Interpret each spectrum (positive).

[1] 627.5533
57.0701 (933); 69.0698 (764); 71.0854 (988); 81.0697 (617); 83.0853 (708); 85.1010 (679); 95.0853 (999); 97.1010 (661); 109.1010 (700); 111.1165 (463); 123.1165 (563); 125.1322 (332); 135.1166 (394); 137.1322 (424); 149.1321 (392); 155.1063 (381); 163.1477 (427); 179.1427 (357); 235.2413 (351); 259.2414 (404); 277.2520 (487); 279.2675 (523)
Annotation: Ranked ion formulas (unconfirmed): C38H75O6+ (100% of fragment height). If right, neutral C38H74O6, [M+H]+. If C38H75O6+: assigned ions: 279.2675 C19H35O+, 277.2520 C19H33O+, 259.2414 C19H31+, 235.2413 C17H31+, 179.1427 C12H19O+, 163.1477 C12H19+, 155.1063 C9H15O2+, 149.1321 C11H17+, 137.1322 C10H17+, 135.1166 C10H15+, 125.1322 C9H17+, 123.1165 C9H15+, 111.1165 C8H15+, 109.1010 C8H13+, 97.1010 C7H13+, 95.0853 C7H11+, 85.1010 C6H13+, 83.0853 C6H11+, 81.0697 C6H9+, 71.0854 C5H11+, 69.0698 C5H9+, 57.0701 C4H9+. Observed at 564 s.

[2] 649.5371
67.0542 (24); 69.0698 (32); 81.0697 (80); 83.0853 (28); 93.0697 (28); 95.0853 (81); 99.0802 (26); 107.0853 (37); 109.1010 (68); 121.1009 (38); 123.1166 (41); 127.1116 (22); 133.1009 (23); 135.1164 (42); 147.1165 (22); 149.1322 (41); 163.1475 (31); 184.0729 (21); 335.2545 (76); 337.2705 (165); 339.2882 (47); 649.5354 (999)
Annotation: Ranked ion formulas (unconfirmed): C38H74NaO6+ (100% of fragment height). Low-mass fragments fit 163.1475 C12H19+, 149.1322 C11H17+, 147.1165 C11H15+, 135.1164 C10H15+, 133.1009 C10H13+, 127.1116 C8H15O+, 123.1166 C9H15+, 121.1009 C9H13+, 109.1010 C8H13+, 107.0853 C8H11+, 99.0802 C6H11O+, 95.0853 C7H11+, 93.0697 C7H9+, 83.0853 C6H11+, 81.0697 C6H9+, 69.0698 C5H9+, 67.0542 C5H7+. Observed at 564 s.

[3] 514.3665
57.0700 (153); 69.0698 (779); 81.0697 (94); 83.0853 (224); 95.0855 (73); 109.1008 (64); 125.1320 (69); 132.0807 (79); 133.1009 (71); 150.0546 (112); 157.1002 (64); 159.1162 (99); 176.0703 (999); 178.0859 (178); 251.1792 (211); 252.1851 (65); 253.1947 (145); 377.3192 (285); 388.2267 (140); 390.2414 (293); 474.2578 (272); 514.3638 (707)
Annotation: Ranked ion formulas (unconfirmed): C35H48NO2+ (91% of fragment height). If C35H48NO2+: main product ions: 390.2414 C26H32NO2+, 388.2267 C26H30NO2+, 377.3192 C28H41+, 253.1947 C19H25+, 251.1792 C19H23+, 178.0859 C10H12NO2+, 176.0703 C10H10NO2+, 159.1162 C12H15+, 157.1002 C12H13+, 150.0546 C8H8NO2+, 133.1009 C10H13+, 132.0807 C9H10N+, 125.1320 C9H17+, 109.1008 C8H13+, 95.0855 C7H11+, 83.0853 C6H11+, 81.0697 C6H9+, 69.0698 C5H9+, 57.0700 C4H9+. Observed at 573 s.

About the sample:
Study organism: Alternaria
MS platform: Q Exactive
Extract: ethyl acetate
Time: 3 weeks
Material: fungal culture extract
Method: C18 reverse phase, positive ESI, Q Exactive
Dataset: Chemical and Genetic Fungal Diversity
